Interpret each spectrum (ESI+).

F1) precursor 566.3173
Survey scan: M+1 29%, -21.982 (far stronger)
LARGE (40-100%): 104.106 [C5H14NO+] | MEDIUM (10-40%): 146.980 [C2H5NaO4P+], 119.050 | SMALL (0-10%): 119.084, 181.022 [C3H11NaO5P+], 133.102, 184.072, 507.242, 179.143, 510.351, 173.130 [C13H17+], 176.991, 383.247, 162.946, 105.109, 115.054, 284.105, 133.062
Result: Tentatively the lipid LPC 20:4 (C28H50NO7P, [M+Na]+). Elutes at 8.5 min. Energy setting: 43.

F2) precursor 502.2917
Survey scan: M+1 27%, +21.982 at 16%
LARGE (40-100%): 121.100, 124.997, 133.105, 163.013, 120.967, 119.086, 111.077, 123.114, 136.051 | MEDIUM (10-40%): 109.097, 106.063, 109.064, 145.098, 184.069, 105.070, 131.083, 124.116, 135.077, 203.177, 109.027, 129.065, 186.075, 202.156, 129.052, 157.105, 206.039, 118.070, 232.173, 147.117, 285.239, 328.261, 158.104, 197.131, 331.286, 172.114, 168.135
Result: By mass alone: 129.065 C5H9N2O2+, 121.100 C9H13+. Elutes at 8.5 min. Energy setting: 38.

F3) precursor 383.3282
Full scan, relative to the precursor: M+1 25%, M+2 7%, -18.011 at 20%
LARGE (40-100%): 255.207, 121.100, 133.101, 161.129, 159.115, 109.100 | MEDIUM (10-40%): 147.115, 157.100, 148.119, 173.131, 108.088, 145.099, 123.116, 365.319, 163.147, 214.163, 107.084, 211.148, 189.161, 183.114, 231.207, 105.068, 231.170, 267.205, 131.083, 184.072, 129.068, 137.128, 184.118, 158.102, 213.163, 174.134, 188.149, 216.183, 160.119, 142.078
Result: The ion is C27H43O+. Elutes at 8.5 min. Energy setting: 28.2.

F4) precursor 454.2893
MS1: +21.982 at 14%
LARGE (40-100%): 313.270 [C19H37O3+], 104.106 [C5H14NO+], 282.276 [C18H36NO+] | MEDIUM (10-40%): 109.099, 283.291, 314.275, 137.132 [C10H17+], 193.158 [C13H21O+], 179.106 [C11H15O2+], 241.189, 184.071 [C9H12O4+•], 410.302 [C20H45NO5P+ (loss of CO2)], 133.100 [C10H13+], 165.093, 119.084 [C9H11+], 121.100 [C9H13+], 103.021, 124.012, 137.042, 102.044, 201.164, 103.072, 435.325, 131.084 [C10H11+] | SMALL (0-10%): 225.173, 147.118, 271.205 [C19H27O+], 208.098, 281.127, 365.288, 109.061, 161.093, 314.337, 175.106, 214.149, 323.253
Result: The ion is C21H45NO7P+. A better scan would help confirm this. Elutes at 8.6 min. Energy setting: 34.

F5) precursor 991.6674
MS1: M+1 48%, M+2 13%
LARGE (40-100%): 184.071 [C5H15NO4P+], 104.106 [C5H14NO+] | MEDIUM (10-40%): 124.998 [C2H6O4P+] | SMALL (0-10%): 185.069, 166.065 [C12H8N+], 163.015, 451.302
Result: Ion formula probably C48H101N2O14P2+. Elutes at 8.6 min. Energy setting: 77.

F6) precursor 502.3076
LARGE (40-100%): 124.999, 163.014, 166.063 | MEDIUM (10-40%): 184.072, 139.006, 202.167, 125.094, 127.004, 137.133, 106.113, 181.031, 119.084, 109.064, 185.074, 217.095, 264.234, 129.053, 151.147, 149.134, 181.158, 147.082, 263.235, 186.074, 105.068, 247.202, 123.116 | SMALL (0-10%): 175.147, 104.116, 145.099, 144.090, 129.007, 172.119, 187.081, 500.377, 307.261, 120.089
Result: By mass alone: 151.147 C11H19+, 123.116 C9H15+, 119.084 C9H11+. Elutes at 8.7 min. Energy setting: 38.

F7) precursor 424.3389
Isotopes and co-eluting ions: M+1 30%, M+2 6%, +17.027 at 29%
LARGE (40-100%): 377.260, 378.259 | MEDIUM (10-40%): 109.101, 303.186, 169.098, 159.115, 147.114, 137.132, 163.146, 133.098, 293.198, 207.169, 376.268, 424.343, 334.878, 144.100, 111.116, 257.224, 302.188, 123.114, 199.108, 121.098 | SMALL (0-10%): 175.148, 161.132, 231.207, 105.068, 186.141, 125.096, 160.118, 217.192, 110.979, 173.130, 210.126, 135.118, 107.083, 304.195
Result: Ion formula probably C25H46NO4+. Much of the strong signal is not assigned to this ion. Elutes at 8.7 min. Energy setting: 31.

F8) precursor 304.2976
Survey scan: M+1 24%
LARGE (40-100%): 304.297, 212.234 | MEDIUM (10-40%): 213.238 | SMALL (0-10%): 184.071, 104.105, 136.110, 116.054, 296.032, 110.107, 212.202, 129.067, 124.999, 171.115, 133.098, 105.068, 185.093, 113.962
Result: The ion is C21H38N+. A better scan would help confirm this. Elutes at 8.7 min. Energy setting: 22.

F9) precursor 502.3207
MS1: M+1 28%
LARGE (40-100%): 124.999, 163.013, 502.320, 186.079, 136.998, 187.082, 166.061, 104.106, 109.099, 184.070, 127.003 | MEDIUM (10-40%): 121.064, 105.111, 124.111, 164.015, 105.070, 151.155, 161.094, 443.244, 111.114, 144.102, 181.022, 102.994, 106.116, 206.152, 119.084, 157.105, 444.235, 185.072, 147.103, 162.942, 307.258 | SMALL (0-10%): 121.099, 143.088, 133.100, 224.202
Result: By mass alone: 133.100 C10H13+, 124.111 C8H14N+, 121.064 C8H9O+, 119.084 C9H11+, 105.070 C8H9+, 104.106 C5H14NO+. Possible markers: 104.106 (choline). Elutes at 8.8 min. Energy setting: 38.

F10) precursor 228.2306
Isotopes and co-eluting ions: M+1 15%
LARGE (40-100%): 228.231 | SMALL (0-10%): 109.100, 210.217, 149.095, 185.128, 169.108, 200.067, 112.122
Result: Ion formula probably C14H30NO+. Elutes at 8.8 min. Energy setting: 16.

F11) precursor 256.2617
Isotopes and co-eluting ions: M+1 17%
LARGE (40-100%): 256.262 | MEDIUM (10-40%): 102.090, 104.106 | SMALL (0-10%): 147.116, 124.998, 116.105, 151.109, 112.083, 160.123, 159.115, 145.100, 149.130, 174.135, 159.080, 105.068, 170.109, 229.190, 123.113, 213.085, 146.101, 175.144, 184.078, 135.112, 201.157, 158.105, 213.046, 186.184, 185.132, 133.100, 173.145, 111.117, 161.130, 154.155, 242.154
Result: Ion formula probably C16H34NO+. Elutes at 8.8 min. Energy setting: 18.

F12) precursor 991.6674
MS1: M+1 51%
LARGE (40-100%): 124.999 [C2H6O4P+], 185.074 | MEDIUM (10-40%): 184.066
Result: Probably LPC 16:0, C24H50NO7P, as [2M+H]+. This ion alone may not settle the call. Elutes at 9.0 min. Energy setting: 77.

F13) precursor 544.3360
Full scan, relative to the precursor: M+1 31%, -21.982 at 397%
LARGE (40-100%): 184.072 [C5H15NO4P+], 104.106 [C5H14NO+] | MEDIUM (10-40%): 124.999 [C2H6O4P+] | SMALL (0-10%): 166.060
Result: Probably LPC 20:4, C28H50NO7P, as [M+H]+. Elutes at 9.0 min. Energy setting: 41.

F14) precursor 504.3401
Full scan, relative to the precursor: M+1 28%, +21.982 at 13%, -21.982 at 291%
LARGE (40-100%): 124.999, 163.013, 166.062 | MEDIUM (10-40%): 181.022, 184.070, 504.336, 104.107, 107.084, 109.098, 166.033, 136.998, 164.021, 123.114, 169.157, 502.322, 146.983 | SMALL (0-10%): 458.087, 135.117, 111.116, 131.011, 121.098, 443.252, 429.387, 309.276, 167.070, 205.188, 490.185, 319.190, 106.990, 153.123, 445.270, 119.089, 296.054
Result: By mass alone: 111.116 C8H15+, 104.107 C5H14NO+. Possible markers: 104.107 (choline). Elutes at 9.1 min. Energy setting: 38.

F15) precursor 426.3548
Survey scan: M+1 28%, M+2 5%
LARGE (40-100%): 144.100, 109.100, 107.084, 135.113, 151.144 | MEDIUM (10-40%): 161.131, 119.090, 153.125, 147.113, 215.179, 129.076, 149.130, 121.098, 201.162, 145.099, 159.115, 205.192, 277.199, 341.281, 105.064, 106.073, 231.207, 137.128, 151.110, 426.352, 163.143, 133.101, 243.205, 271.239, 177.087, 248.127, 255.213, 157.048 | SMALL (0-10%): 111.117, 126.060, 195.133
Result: Ion formula probably C25H48NO4+. A better scan would help confirm this. Much of the strong signal is not assigned to this ion. Elutes at 9.1 min. Energy setting: 32.

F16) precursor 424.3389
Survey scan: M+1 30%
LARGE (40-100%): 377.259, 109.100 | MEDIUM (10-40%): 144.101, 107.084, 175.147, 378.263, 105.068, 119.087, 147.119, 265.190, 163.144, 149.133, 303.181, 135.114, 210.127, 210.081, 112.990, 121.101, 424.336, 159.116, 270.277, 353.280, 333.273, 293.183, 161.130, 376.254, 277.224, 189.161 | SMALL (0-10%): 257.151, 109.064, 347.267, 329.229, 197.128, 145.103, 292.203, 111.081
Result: Ion formula probably C25H46NO4+. Much of the strong signal is not assigned to this ion. Elutes at 9.1 min. Energy setting: 31.

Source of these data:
Organism or sample type: Homo sapiens
MS platform: Agilent 6550 QTOF
Sample: material: follicular fluid; method: RPLC positive mode; fertility status: Control; sample source: Follicular fluid
Data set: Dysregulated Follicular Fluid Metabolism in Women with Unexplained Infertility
